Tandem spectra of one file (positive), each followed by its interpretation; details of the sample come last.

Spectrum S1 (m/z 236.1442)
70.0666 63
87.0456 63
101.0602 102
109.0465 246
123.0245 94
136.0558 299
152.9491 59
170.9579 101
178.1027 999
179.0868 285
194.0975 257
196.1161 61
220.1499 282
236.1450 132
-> Precursor loses C3H6 to 194.0975. Fragments with one fitting formula: 87.0456 C4H7O2+, 70.0666 C4H8N+. RT = 6.0 min

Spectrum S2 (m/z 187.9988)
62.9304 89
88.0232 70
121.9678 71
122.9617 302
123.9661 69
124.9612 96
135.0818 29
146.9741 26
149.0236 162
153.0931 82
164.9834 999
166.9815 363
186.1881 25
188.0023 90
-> Reads as inorganic or metal-containing ion. RT = 6.1 min

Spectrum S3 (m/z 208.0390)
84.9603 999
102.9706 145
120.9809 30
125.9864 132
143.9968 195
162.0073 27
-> Probably not a sample metabolite as such: calcium adduct ion, CaC7H10N3O2+. RT = 6.1 min

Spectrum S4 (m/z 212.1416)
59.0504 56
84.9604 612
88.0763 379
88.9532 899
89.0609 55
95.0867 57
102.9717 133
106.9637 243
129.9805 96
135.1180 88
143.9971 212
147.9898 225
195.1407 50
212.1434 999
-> Tentative composition C13H19NNa+. Another ion of the same compound would help confirm this. Much of the strong signal is not assigned to this ion. RT = 6.1 min

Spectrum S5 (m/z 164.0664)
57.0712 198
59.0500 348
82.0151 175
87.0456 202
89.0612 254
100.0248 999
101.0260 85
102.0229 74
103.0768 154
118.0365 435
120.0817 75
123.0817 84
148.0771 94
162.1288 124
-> Probably not a sample metabolite as such: magnesium adduct ion, MgC6H10N3O+. A better scan would help confirm this. RT = 6.1 min

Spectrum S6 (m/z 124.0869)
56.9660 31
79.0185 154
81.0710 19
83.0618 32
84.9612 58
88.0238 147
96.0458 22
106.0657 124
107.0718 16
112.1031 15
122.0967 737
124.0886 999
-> Tentative composition C6H10N3+. RT = 6.1 min

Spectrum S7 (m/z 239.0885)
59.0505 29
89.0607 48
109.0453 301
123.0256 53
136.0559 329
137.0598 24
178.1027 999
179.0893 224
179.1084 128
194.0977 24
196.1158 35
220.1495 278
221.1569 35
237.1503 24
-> Tentative composition C10H16NaO5+. Another ion of the same compound would help confirm this. Much of the strong signal is not assigned to this ion. RT = 6.1 min

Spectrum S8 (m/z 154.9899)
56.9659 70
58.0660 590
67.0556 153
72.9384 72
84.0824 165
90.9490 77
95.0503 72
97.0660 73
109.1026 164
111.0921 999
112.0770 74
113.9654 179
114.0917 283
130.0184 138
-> Unknown. RT = 6.1 min

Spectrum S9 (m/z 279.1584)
57.0708 100 C4H9+
84.9613 81
149.0235 999 C8H5O3+
150.0289 104
216.9525 23
234.9650 77
239.0890 157
-> Ion C16H23O4+, likely [M+H]+ of C16H22O4; structure open. Likely class: Benzene and substituted derivatives. A better scan would help confirm this. RT = 6.1 min.
Structure candidates for C16H22O4 [M+H]+, most likely first: 42% Dibutyl phthalate, CCCCOC(=O)c1ccccc1C(=O)OCCCC | 8% Diisobutyl phthalate, CC(C)COC(=O)c1ccccc1C(=O)OCC(C)C | 50% none of these

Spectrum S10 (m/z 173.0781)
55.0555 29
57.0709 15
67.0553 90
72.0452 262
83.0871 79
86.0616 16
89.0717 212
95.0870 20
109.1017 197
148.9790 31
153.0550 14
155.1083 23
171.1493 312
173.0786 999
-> Composition C6H14NaO4+; not identified further. Another ion of the same compound would help confirm this. RT = 6.1 min

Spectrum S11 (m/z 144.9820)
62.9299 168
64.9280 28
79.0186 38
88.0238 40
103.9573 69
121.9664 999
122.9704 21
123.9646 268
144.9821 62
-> Reads as inorganic or metal-containing ion. RT = 6.1 min

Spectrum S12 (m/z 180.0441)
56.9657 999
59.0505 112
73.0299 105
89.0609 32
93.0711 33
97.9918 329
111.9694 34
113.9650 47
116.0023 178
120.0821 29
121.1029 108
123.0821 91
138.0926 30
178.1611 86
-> Probably not a sample metabolite as such: calcium adduct ion, CaC6H10N3O+. RT = 6.1 min

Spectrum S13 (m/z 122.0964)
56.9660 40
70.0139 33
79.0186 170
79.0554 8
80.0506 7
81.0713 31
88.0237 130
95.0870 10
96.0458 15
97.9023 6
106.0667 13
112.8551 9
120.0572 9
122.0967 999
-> Composition C8H12N+; not identified further. A better scan would help confirm this. RT = 6.2 min

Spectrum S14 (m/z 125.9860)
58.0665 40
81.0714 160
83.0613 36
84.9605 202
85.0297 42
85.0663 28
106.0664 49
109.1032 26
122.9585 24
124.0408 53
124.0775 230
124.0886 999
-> No confident match or formula. RT = 6.2 min

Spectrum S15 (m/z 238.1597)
59.0505 56 C3H7O+
87.0453 29
89.0612 87
109.0453 402 C7H6F+
123.0258 63 C7H4FO+
136.0558 408 C8H7FN+
178.1026 999 C11H13FN+ loss of C3H8O
179.0868 219 C11H12FO+ loss of C3H9N
179.1087 129
194.0970 93 C11H13FNO+ loss of C3H8
196.1158 64 C11H15FNO+ loss of C3H6
220.1494 189 C14H19FN+ loss of H2O
221.1555 46
238.1602 811 C14H21FNO+ (precursor)
-> Tentative composition C14H21FNO+. RT = 6.2 min.
Structure candidates for C14H20FNO [M+H]+, most likely first: 27% 1-(4-fluorophenyl)-2-(propan-2-ylamino)pentan-1-one, CCCC(NC(C)C)C(=O)c1ccc(F)cc1 | 73% none of these

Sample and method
Species named by the depositors: Law enforcement seizures, Powder
Extract: methanol
Material: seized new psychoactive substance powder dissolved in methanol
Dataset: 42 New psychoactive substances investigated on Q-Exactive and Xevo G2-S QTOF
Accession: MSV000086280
